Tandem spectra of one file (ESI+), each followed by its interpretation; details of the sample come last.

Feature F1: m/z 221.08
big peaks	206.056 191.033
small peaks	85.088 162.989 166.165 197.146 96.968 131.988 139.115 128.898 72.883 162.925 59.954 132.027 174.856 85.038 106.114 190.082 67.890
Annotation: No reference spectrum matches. Formula: undetermined.

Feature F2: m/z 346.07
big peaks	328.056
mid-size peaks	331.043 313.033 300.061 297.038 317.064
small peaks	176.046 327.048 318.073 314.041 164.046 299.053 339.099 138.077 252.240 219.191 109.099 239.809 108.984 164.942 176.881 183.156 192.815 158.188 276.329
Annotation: Reads as metal adduct ion.

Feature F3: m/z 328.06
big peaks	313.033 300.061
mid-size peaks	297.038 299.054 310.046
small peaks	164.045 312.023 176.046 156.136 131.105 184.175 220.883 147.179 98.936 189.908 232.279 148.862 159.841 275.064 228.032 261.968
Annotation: Reads as metal adduct ion.

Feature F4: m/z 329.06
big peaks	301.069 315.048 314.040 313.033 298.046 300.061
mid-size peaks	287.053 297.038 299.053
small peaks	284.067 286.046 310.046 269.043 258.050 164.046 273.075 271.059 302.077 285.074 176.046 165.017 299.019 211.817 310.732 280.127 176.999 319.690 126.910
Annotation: Reads as metal adduct ion.

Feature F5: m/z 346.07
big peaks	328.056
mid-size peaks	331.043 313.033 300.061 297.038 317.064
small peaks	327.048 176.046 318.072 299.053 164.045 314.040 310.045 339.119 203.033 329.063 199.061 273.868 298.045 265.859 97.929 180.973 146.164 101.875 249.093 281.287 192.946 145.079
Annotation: Reads as metal adduct ion.

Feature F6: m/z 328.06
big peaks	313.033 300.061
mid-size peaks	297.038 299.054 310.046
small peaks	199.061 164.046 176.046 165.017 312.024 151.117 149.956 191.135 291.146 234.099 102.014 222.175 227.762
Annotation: Reads as metal adduct ion.

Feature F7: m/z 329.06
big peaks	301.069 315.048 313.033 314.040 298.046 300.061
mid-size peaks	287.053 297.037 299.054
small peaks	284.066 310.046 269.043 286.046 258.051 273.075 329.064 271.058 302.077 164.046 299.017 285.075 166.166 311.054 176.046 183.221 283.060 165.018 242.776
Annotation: Reads as metal adduct ion.

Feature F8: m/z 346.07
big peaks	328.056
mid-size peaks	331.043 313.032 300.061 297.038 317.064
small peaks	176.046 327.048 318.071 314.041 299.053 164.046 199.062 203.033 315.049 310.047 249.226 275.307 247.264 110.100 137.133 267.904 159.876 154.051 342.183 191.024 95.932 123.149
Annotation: Reads as metal adduct ion.

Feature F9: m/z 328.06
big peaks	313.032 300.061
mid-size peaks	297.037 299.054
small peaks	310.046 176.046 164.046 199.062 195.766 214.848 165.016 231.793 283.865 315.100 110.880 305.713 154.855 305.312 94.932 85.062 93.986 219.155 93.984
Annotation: Reads as metal adduct ion.

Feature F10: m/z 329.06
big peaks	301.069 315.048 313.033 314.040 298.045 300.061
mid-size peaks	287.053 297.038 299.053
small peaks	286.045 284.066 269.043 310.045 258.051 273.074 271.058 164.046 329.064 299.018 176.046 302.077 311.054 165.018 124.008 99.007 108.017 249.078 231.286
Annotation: Reads as metal adduct ion.

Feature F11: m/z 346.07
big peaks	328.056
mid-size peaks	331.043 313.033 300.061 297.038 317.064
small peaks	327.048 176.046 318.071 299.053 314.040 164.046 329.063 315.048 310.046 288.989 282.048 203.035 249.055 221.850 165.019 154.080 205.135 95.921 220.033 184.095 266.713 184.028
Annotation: Reads as metal adduct ion.

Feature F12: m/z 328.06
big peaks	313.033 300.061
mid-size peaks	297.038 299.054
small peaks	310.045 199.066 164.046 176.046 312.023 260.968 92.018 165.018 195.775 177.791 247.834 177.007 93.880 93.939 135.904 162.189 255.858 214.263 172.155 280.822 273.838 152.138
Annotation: Reads as metal adduct ion.

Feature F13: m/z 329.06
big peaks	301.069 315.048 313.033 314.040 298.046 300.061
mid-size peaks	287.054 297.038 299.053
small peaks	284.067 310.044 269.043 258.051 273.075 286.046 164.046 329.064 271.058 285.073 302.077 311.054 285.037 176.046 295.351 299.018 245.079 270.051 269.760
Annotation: Reads as metal adduct ion.

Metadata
Mass spectrometer: LTQ Orbitrap
Material: polyphenol standard compound
Run type: standard
Extract: 75% methanol with 0.1% formic acid
Data set: MSn study of polyphenol standards
Tags: Reference compounds, Standards, Polyphenols, Flavonoids, MSn fragmentation, Spectral trees
